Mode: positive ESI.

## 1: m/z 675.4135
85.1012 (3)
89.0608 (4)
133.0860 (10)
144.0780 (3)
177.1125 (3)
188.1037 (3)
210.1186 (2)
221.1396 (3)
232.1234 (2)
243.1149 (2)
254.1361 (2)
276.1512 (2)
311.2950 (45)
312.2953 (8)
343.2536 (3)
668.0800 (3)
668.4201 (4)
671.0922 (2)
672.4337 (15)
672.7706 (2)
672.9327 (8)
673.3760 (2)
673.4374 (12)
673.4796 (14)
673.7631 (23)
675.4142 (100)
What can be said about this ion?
Fragments with one fitting formula: 133.0860 C6H13O3+, 85.1012 C6H13+. No formula scored well. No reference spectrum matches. RT 7.4 min.

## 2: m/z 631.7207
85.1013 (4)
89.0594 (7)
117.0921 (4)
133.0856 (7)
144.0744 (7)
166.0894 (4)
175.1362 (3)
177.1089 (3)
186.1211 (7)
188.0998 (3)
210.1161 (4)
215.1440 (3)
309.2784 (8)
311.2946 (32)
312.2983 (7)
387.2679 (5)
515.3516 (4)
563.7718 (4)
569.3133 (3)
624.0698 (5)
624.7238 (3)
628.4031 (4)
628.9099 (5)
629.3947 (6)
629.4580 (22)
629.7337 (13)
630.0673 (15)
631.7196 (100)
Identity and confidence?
Fragments with one fitting formula: 133.0856 C6H13O3+, 89.0594 C4H9O2+, 85.1013 C6H13+. No formula scored well. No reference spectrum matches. RT 7.5 min.

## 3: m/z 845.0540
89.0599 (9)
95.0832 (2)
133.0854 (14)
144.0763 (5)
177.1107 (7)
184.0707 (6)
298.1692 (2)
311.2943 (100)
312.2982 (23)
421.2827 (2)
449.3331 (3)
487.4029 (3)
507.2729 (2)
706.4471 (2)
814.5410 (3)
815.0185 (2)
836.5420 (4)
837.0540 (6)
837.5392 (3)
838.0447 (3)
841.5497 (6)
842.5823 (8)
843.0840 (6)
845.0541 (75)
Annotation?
Fragments with one fitting formula: 133.0854 C6H13O3+, 89.0599 C4H9O2+. No formula scored well. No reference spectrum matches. RT 7.5 min.

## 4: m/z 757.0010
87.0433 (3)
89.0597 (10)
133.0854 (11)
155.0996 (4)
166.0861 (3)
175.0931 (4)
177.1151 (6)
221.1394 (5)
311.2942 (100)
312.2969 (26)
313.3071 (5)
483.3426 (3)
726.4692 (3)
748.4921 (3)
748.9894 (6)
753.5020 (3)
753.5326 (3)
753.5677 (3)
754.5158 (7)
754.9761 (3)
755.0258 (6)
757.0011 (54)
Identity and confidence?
Fragments with one fitting formula: 133.0854 C6H13O3+, 89.0597 C4H9O2+. No formula scored well. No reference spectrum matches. RT 7.6 min.

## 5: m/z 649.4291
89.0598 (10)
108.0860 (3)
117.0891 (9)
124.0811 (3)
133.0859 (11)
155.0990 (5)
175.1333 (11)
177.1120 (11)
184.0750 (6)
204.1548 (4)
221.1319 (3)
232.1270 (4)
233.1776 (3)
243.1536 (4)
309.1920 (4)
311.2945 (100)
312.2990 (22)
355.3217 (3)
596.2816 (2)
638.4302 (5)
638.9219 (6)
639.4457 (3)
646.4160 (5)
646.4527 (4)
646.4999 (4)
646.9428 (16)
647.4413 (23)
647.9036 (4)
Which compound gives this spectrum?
Fragments with one fitting formula: 133.0859 C6H13O3+, 89.0598 C4H9O2+. No formula scored well. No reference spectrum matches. RT 7.6 min.

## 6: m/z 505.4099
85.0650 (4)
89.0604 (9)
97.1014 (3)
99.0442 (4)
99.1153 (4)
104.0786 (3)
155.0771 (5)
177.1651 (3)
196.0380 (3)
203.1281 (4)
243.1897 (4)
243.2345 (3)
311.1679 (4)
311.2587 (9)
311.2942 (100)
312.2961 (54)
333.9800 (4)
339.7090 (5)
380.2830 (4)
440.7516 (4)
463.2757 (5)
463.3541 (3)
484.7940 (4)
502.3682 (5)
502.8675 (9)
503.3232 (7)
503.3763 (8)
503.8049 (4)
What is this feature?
Tentative composition C28H57O7+. RT 8.0 min.
Peak formulas, by exact mass: 311.2942 C20H39O2+

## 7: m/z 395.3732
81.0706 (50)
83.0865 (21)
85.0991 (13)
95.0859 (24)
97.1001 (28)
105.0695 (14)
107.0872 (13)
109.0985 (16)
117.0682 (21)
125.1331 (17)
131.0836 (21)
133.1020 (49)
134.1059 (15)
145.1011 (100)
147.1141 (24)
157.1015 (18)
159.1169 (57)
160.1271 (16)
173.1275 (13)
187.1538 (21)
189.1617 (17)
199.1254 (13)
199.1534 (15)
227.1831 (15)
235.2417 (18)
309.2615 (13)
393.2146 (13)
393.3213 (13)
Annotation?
Fragments with one fitting formula: 159.1169 C12H15+, 145.1011 C11H13+, 105.0695 C8H9+, 95.0859 C7H11+. No formula scored well. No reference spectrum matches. RT 8.3 min.

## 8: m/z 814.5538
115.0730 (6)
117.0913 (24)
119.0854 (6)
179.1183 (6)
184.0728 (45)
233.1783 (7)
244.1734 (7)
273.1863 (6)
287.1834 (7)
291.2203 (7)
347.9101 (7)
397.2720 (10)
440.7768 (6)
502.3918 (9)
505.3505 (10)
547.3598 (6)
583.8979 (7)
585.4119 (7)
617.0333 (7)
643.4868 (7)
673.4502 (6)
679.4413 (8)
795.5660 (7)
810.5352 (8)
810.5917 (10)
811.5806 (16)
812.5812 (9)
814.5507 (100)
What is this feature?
Fragments with one fitting formula: 119.0854 C9H11+, 117.0913 C6H13O2+. No formula scored well. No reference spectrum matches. RT 8.5 min.
